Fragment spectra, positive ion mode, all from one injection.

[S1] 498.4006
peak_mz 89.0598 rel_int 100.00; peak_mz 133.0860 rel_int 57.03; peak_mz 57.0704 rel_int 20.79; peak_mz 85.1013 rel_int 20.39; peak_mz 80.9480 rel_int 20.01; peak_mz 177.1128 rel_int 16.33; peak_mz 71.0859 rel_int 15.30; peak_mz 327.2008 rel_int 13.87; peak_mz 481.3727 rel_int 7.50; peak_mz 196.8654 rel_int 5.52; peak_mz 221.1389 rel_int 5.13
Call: [M+NH4]+ of C25H52O8; a weak lead is CCCCCCCCCCCOCCOCCOCCOCCOCCOCCOCCO or something close to it. Estimated probability 0.70. Observed at 278 s.
Peak assignments: m/z 481.3727 C25H53O8+ loss of NH3; m/z 327.2008 C14H31O8+ loss of C11H25N; m/z 221.1389 C10H21O5+; m/z 177.1128 C8H17O4+; m/z 133.0860 C6H13O3+; m/z 89.0598 C4H9O2+; m/z 85.1013 C6H13+; m/z 71.0859 C5H11+; m/z 57.0704 C4H9+
Possible structures for C25H52O8 [M+NH4]+ (probability): 0.70 CCCCCCCCCCCOCCOCCOCCOCCOCCOCCOCCO; 0.30 other

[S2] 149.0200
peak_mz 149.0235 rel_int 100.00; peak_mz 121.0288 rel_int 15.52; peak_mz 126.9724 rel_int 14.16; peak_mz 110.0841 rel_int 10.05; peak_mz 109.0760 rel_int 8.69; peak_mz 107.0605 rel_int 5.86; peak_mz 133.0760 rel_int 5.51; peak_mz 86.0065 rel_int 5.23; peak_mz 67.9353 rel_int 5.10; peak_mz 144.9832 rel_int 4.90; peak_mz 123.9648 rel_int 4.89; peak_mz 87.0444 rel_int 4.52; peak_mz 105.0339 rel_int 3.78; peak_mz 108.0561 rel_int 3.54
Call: No formula scored well. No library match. Observed at 277 s.

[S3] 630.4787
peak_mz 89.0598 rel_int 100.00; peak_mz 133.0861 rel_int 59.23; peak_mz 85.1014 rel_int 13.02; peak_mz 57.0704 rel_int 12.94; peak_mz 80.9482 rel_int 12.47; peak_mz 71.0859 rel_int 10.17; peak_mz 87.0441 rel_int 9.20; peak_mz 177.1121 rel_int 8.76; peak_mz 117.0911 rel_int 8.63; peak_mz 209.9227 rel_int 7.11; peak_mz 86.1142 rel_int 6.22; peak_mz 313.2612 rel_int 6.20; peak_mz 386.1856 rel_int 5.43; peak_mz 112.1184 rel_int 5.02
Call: [M+NH4]+ of C31H64O11; a weak lead is CCCCCCCCCCCOCCOCCOCCOCCOCCOCCOCCOCCOCCOCCO or something close to it. Likely class: Organooxygen compounds. Estimated probability 0.58. Observed at 277 s.
Peak assignments: m/z 177.1121 C8H17O4+; m/z 133.0861 C6H13O3+; m/z 117.0911 C6H13O2+; m/z 89.0598 C4H9O2+; m/z 87.0441 C4H7O2+; m/z 85.1014 C6H13+; m/z 71.0859 C5H11+; m/z 57.0704 C4H9+
Possible structures for C31H64O11 [M+NH4]+ (probability): 0.58 CCCCCCCCCCCOCCOCCOCCOCCOCCOCCOCCOCCOCCOCCO; 0.42 other

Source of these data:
Source given for the study: environmental samples
Mass spectrometer: Q Exactive
Preparation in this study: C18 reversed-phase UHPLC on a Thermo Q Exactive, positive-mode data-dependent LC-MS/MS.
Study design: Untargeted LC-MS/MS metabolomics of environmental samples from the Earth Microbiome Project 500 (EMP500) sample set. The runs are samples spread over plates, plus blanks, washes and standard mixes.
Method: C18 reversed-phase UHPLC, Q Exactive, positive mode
Study: EMP 500 Metabolomics
Accession: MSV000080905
